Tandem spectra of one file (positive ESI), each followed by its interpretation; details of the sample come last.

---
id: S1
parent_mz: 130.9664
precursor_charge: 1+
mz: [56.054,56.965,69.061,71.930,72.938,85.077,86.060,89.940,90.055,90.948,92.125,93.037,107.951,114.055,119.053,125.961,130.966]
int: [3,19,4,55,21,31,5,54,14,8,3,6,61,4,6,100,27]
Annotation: Likely inorganic or metal-containing ion. Confidence 0.80. Observed at 9.8 min.

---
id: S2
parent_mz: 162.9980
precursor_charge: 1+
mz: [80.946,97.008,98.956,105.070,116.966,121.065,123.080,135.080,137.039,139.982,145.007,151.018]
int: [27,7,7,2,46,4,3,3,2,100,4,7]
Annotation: Likely inorganic or metal-containing ion. Confidence 0.80. Observed at 9.8 min.

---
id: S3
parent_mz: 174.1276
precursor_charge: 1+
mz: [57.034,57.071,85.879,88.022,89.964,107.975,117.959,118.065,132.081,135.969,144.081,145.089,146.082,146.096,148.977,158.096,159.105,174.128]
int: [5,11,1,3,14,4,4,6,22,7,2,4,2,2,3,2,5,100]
ann: [null,"C4H9+ (loss of C8H7N)",null,null,null,null,null,"C8H8N+ (loss of C4H8)","C9H10N+ (loss of C3H6)",null,"C10H10N+ (loss of C2H6)","C10H11N+•",null,"C10H12N+ (loss of C2H4)",null,null,"C11H13N+•","C12H16N+ (precursor)"]
Annotation: Likely 2,2,4-Trimethyl-1,2-dihydroquinoline, CC1=CC(C)(C)Nc2ccccc21 (C12H15N, [M+H]+). Confidence 0.72. Observed at 9.7 min.
Possible structures for C12H15N [M+H]+ (probability): 2,2,4-Trimethyl-1,2-dihydroquinoline, CC1=CC(C)(C)Nc2ccccc21: 72%; 3-tert-butyl-1H-indole, CC(C)(C)c1c[nH]c2ccccc12: 6%; 2-tert-butyl-3H-indole, CC(C)(C)C1=Nc2ccccc2C1: 4%; something else: 18%

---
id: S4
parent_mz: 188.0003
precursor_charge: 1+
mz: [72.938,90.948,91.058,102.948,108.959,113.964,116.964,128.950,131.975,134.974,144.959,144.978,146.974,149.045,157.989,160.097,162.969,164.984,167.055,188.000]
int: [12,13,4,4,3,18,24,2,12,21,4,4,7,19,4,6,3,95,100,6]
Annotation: Likely inorganic or metal-containing ion. Confidence 0.80. Observed at 9.9 min.

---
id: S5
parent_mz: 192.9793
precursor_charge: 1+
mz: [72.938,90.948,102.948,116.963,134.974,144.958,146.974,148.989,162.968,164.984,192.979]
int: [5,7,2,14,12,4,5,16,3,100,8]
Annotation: Likely inorganic or metal-containing ion. Confidence 0.80. Observed at 9.8 min.

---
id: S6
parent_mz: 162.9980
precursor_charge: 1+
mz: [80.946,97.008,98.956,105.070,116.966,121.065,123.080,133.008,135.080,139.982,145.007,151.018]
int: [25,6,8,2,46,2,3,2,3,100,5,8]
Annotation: Likely inorganic or metal-containing ion. Confidence 0.80. Observed at 9.7 min.

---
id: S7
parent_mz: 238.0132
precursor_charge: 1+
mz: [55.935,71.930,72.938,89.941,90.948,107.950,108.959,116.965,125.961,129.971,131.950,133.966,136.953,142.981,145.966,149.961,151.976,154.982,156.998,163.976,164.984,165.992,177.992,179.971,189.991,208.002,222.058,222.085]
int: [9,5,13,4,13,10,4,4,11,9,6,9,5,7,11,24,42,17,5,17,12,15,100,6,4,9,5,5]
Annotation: Likely inorganic or metal-containing ion. Confidence 0.80. Observed at 9.7 min.

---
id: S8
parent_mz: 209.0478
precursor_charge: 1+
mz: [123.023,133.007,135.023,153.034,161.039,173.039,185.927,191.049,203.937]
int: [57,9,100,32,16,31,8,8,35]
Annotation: Probably not a sample metabolite as such: calcium adduct ion, CaC9H13O3+. Confidence 0.57. Observed at 9.8 min.

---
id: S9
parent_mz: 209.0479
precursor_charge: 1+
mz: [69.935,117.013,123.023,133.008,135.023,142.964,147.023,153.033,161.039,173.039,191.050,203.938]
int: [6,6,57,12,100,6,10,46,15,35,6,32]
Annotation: Probably not a sample metabolite as such: calcium adduct ion, CaC9H13O3+. Confidence 0.57. Observed at 9.9 min.

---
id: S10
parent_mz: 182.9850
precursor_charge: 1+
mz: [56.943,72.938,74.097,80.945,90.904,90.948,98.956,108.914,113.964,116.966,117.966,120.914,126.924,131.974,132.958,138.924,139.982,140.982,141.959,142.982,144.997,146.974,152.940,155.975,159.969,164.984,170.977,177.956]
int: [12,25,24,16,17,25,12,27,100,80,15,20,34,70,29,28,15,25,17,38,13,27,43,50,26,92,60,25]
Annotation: Likely inorganic or metal-containing ion. Confidence 0.65. Observed at 9.8 min.

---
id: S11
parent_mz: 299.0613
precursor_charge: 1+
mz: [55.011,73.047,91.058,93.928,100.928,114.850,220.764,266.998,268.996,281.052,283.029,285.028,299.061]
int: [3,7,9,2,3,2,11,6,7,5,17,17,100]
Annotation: Likely metal adduct ion. Confidence 0.52. Observed at 9.8 min.

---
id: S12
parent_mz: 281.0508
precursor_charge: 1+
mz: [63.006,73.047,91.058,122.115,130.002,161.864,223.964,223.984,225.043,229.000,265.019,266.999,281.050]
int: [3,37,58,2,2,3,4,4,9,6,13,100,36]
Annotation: Likely siloxane background ion. Confidence 0.95. Observed at 9.8 min.

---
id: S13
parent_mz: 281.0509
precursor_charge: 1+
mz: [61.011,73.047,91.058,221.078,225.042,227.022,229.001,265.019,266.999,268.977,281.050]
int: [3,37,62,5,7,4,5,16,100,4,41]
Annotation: Likely siloxane background ion. Confidence 0.95. Observed at 9.8 min.

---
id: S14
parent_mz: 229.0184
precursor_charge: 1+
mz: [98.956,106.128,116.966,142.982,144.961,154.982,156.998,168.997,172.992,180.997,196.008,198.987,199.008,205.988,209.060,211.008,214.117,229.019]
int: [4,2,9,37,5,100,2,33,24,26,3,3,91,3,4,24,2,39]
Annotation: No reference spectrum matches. No confident formula. Precursor loses H2O to 211.008, CH2O to 199.008, C2H4O2 to 168.997. Observed at 9.8 min.

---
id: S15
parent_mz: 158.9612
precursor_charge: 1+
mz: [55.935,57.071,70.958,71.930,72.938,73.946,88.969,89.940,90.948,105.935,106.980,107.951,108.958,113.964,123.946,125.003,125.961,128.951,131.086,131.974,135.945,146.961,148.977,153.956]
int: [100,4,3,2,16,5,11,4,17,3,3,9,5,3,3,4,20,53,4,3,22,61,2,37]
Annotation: Likely inorganic or metal-containing ion. Confidence 0.80. Observed at 9.9 min.

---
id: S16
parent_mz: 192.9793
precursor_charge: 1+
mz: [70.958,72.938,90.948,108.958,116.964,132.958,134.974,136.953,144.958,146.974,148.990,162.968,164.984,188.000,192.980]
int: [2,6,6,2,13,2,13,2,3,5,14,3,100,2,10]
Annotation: Likely inorganic or metal-containing ion. Confidence 0.80. Observed at 9.9 min.

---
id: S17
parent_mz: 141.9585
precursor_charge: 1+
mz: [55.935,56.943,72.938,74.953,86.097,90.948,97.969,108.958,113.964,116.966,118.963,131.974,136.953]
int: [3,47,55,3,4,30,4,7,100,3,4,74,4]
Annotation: Likely inorganic or metal-containing ion. Confidence 0.80. Observed at 9.8 min.

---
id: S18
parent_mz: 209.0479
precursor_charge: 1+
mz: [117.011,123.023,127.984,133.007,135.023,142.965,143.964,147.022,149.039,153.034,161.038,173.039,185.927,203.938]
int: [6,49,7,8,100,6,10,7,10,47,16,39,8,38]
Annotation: Probably not a sample metabolite as such: calcium adduct ion, CaC9H13O3+. Confidence 0.57. Observed at 9.7 min.

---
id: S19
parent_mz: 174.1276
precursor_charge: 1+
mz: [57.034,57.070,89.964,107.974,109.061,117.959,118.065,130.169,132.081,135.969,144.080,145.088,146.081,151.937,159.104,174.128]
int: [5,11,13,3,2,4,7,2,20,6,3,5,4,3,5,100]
ann: [null,"C4H9+ (loss of C8H7N)",null,null,null,null,"C8H8N+ (loss of C4H8)",null,"C9H10N+ (loss of C3H6)",null,"C10H10N+ (loss of C2H6)","C10H11N+•",null,null,"C11H13N+•","C12H16N+ (precursor)"]
Annotation: Likely 2,2,4-Trimethyl-1,2-dihydroquinoline, CC1=CC(C)(C)Nc2ccccc21 (C12H15N, [M+H]+). Confidence 0.72. Observed at 9.8 min.
Possible structures for C12H15N [M+H]+ (probability): 2,2,4-Trimethyl-1,2-dihydroquinoline, CC1=CC(C)(C)Nc2ccccc21: 72%; 3-tert-butyl-1H-indole, CC(C)(C)c1c[nH]c2ccccc12: 6%; 2-tert-butyl-3H-indole, CC(C)(C)C1=Nc2ccccc2C1: 4%; something else: 18%

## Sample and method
Acquired on: Q Exactive HF
Run type: pooled QC
Project: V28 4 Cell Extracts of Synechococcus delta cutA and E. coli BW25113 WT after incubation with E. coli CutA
